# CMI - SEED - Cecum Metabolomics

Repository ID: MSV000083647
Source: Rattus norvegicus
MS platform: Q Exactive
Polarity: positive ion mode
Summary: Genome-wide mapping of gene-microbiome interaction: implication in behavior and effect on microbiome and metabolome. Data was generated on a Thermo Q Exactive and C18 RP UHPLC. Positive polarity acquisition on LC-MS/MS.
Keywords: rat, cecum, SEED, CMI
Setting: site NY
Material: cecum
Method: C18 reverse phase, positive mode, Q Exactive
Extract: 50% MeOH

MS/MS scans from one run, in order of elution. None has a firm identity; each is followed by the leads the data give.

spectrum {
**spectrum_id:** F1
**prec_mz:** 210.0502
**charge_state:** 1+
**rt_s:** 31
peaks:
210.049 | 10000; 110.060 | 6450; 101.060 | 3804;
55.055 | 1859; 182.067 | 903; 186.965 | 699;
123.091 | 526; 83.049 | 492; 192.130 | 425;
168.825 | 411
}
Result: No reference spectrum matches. Formula: undetermined. Low-mass fragments fit 110.060 C6H8NO+, 83.049 C5H7O+, 55.055 C4H7+.

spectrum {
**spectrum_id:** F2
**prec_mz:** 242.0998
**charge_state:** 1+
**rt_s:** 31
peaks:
242.100 | 10000 precursor; 224.089 | 1357 C9H15NNaO4+; 112.037 | 1201 C3H7NNaO2+;
153.052 | 875 C6H10NaO3+; 83.060 | 585; 196.144 | 217;
86.096 | 138 C5H12N+; 171.063 | 121 C6H12NaO4+; 84.044 | 109 C4H6NO+;
180.105 | 99
}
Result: Likely pantothenic acid, CC(C)(CO)C(O)C(=O)NCCC(=O)O (C9H17NO5, [M+Na]+). Likely class: Organooxygen compounds. Confidence 0.87.
Structure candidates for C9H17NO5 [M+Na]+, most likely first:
- pantothenic acid, CC(C)(CO)C(O)C(=O)NCCC(=O)O (0.87)
- other (0.13)

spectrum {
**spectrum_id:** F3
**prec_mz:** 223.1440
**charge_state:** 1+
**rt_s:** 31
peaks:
123.091 | 10000 C7H11N2+; 223.144 | 8306 precursor; 101.060 | 7129 C5H9O2+;
55.055 | 3386 C4H7+; 83.049 | 1658 C5H7O+
}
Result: Tentative composition C12H19N2O2+. Confidence 0.84.

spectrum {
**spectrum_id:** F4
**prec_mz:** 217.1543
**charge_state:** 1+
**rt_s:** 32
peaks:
90.055 | 10000 C3H8NO2+; 202.107 | 3284; 184.097 | 2388;
60.045 | 1794 C2H6NO+; 116.034 | 1562 C4H6NO3+; 86.096 | 1439 C5H12N+;
132.102 | 1434 C6H14NO2+; 124.075 | 1277 C7H10NO+; 173.128 | 873 C8H17N2O2+;
142.086 | 813 C7H12NO2+
}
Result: Likely formula C10H20N2O3 ([M+H]+, ion C10H21N2O3+). Likely class: Carboxylic acids and derivatives. This scan alone may not settle the call. Confidence 0.82.
Structure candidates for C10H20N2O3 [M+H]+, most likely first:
- Valylvaline, CC(C)C(N)C(=O)NC(C(=O)O)C(C)C (0.30)
- other (0.70)

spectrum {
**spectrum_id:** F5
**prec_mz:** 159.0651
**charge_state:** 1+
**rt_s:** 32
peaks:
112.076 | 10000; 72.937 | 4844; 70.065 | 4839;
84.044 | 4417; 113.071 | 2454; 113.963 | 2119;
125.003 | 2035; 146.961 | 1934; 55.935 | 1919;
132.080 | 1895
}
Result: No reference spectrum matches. Formula: undetermined. Low-mass fragments fit 113.071 C5H9N2O+, 84.044 C4H6NO+. Commonly read as 84.044 (glutamate or glutamine fragment), though other structures fit.

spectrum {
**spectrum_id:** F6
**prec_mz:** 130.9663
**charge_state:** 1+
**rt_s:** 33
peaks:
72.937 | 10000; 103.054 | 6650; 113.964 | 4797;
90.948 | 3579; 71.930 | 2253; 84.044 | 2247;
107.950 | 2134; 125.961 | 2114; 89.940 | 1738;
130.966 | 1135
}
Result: Likely iron adduct ion: FeC2H5NO2+. Confidence 0.97.

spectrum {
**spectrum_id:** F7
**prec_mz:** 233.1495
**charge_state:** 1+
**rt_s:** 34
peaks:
74.060 | 10000 C3H8NO+; 132.101 | 2274 C6H14NO2+; 86.096 | 1422 C5H12N+;
84.960 | 716; 187.143 | 634 C9H19N2O2+; 233.151 | 575 precursor
}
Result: Likely formula C10H20N2O4 ([M+H]+, ion C10H21N2O4+). Likely class: Carboxylic acids and derivatives. Confidence 0.97.
Structure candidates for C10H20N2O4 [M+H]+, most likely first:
- Threonylleucine, CC(C)CC(NC(=O)C(N)C(C)O)C(=O)O (0.30)
- Thr-Ile, CCC(C)C(NC(=O)C(N)C(C)O)C(=O)O (0.10)
- other (0.60)

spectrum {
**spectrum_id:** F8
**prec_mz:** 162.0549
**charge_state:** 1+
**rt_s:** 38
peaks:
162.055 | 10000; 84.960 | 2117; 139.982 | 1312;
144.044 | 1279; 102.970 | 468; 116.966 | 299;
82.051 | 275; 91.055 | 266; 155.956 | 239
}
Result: Composition C9H8NO2+; not identified further.
